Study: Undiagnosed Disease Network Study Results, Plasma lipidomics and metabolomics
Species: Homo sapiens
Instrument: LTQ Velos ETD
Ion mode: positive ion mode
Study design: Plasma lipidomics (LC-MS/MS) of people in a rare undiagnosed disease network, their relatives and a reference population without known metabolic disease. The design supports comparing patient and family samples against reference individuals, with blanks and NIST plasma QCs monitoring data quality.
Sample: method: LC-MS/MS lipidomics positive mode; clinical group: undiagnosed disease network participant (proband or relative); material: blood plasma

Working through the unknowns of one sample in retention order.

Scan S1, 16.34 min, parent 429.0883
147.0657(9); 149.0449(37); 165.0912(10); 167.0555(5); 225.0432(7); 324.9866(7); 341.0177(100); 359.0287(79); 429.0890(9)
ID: Reads as siloxane background ion.

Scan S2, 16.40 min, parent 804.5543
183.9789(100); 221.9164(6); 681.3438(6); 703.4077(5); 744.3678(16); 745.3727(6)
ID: A weak lead: PC 38:7, C46H78NO8P, [M+H]+. This scan alone may not settle the call.

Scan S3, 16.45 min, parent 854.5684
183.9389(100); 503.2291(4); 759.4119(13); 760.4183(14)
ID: Best ion formula, uncertain: C50H81NO8P+. This scan alone may not settle the call.

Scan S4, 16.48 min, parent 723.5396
146.9819(12) [C2H5NaO4P+]; 540.4755(100) [C34H63NNaO2+]; 664.4680(40) [C36H68NNaO6P+]; 723.5430(4) [C39H77N2NaO6P+ (precursor)]
ID: A weak lead: SM 34:2;O2, C39H77N2O6P, [M+Na]+.

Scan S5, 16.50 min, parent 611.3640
443.1773(12) [C28H28O3P+]; 499.2397(100) [C32H36O3P+]; 555.3027(25) [C36H44O3P+]
ID: Best ion formula, uncertain: C40H52O3P+. Class: Benzene and substituted derivatives.
Candidates for C40H51O3P [M+H]+, with the chance of each: CC(C)(C)c1ccc(OP(Oc2ccc(-c3ccccc3)cc2)Oc2ccc(C(C)(C)C)cc2C(C)(C)C)c(C(C)(C)C)c1 (in silico), p=0.10 | none of these, p=0.90

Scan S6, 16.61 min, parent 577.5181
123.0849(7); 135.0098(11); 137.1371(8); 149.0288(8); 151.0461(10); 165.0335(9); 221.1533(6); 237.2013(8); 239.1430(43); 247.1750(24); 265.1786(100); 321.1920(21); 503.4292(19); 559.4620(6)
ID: Best ion formula, uncertain: C37H69O4+.

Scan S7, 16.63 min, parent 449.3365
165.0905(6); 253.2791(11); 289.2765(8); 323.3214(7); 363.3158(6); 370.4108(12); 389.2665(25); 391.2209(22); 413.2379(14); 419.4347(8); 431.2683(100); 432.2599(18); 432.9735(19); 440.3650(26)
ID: Best ion formula, uncertain: C26H45N2O4+. This scan alone may not settle the call. Some main peaks are unassigned, so the spectrum may be mixed.

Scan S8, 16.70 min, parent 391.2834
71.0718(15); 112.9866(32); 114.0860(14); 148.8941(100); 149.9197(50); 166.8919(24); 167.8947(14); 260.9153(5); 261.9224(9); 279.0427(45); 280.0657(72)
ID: Best ion formula, uncertain: C24H39O4+. This scan alone may not settle the call. Some main peaks are unassigned, so the spectrum may be mixed.

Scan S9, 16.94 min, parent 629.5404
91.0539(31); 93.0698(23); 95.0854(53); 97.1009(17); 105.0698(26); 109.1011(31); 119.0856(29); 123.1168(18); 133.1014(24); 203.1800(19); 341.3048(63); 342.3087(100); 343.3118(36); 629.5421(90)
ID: Best ion formula, uncertain: C41H71O4+. The selected precursor is its M+2 isotope peak.

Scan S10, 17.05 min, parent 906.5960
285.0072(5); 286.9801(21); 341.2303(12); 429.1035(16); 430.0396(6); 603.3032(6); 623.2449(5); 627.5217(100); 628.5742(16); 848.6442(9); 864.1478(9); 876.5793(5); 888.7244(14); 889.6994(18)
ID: Best ion formula, uncertain: C47H87NO13P+. The selected precursor is its M+2 isotope peak.

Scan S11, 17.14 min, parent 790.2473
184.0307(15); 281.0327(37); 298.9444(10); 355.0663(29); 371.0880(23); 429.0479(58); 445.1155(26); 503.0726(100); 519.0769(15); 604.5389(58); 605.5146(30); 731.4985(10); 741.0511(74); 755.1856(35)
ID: Reads as siloxane background ion. This scan alone may not settle the call.

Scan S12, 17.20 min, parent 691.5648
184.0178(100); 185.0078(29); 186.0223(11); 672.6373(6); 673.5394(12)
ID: Reads as inorganic or metal-containing ion. This scan alone may not settle the call.

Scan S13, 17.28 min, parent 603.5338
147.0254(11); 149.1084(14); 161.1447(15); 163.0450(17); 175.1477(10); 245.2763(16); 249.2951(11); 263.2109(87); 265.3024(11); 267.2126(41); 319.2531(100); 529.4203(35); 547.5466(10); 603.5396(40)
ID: Best ion formula, uncertain: C39H71O4+. This scan alone may not settle the call. Some main peaks are unassigned, so the spectrum may be mixed.

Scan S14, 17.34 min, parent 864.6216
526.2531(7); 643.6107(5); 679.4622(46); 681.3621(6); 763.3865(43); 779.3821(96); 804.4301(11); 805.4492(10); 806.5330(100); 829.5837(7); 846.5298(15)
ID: Best ion formula, uncertain: C46H90NO11S+. This scan alone may not settle the call. Some main peaks are unassigned, so the spectrum may be mixed.

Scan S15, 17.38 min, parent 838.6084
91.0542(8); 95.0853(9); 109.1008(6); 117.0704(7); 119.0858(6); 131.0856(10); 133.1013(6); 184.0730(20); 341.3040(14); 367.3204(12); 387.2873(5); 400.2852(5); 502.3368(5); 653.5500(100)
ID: Fragments with one fitting formula: 133.1013 C10H13+, 131.0856 C10H11+, 119.0858 C9H11+, 117.0704 C9H9+, 109.1008 C8H13+, 95.0853 C7H11+, 91.0542 C7H7+. Formula: undetermined. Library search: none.

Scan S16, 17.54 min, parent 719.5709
184.0042(100) [C6H5N2O3P+•]; 595.4396(11); 701.5189(20)
ID: Ion C39H80N2O7P+, likely [M+H]+ of C39H79N2O7P; structure open. This scan alone may not settle the call.

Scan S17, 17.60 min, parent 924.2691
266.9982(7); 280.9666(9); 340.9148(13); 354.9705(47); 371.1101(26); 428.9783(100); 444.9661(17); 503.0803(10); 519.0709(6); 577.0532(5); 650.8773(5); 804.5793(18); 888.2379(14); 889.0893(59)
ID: Reads as siloxane background ion. This scan alone may not settle the call.

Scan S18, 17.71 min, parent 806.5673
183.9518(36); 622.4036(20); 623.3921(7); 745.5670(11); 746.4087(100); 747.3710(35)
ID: Best ion formula, uncertain: C46H81NO8P+. This scan alone may not settle the call. Some main peaks are unassigned, so the spectrum may be mixed.

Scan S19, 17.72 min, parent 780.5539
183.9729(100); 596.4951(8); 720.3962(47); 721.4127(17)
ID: Best ion formula, uncertain: C44H79NO8P+. Some main peaks are unassigned, so the spectrum may be mixed.

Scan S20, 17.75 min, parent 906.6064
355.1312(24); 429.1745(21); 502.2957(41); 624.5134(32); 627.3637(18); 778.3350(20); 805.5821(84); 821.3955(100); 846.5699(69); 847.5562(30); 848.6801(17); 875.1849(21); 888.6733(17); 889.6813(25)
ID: Best ion formula, uncertain: C47H89NO13P+. This ion alone may not settle the call.

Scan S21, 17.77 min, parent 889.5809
146.9819(46); 599.5037(26) [C39H67O4+]; 621.4861(100) [C34H70O7P+]; 745.4791(46); 804.5524(29) [C43H81O11P+•]
ID: A weak lead: PI 38:3, C47H85O13P, [M+H]+. This scan alone may not settle the call.

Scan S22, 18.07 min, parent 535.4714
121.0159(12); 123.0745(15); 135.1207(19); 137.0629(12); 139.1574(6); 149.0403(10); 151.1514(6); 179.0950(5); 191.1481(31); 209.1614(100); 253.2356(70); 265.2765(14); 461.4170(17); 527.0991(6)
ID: The ion is C34H63O4+. This scan alone may not settle the call. Some main peaks are unassigned, so the spectrum may be mixed.

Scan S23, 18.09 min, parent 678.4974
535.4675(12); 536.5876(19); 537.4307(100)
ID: Best ion formula, uncertain: C36H71NO8P+. The selected precursor is its M+2 isotope peak.

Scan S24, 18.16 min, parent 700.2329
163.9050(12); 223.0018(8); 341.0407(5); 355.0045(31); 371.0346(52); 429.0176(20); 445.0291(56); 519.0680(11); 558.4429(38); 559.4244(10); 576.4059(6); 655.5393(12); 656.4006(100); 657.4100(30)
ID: Reads as siloxane background ion. This scan alone may not settle the call.

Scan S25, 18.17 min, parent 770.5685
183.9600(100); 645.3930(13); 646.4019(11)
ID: Best ion formula, uncertain: C43H81NO8P+. Some main peaks are unassigned, so the spectrum may be mixed.

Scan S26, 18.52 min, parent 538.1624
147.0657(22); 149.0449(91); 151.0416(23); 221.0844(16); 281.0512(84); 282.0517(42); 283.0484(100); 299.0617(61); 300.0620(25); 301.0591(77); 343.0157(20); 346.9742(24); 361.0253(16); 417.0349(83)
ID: Fragments with one fitting formula: 149.0449 C5H9O5+, 147.0657 C6H11O4+. Formula: undetermined. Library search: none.

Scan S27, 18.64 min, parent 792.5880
184.0065(100); 609.5256(6) [C41H69O3+]; 733.4827(24); 734.5469(12) [C43H77NO6P+]
ID: Best ion formula, uncertain: C46H83NO7P+. This scan alone may not settle the call.

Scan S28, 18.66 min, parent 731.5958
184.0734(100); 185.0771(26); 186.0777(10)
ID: A weak lead: SM 36:2;O2, C41H81N2O6P, [M+H]+. The selected precursor is its M+2 isotope peak.

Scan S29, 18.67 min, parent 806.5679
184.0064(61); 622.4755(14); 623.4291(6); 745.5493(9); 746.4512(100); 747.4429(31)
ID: Best ion formula, uncertain: C46H81NO8P+. Some main peaks are unassigned, so the spectrum may be mixed.
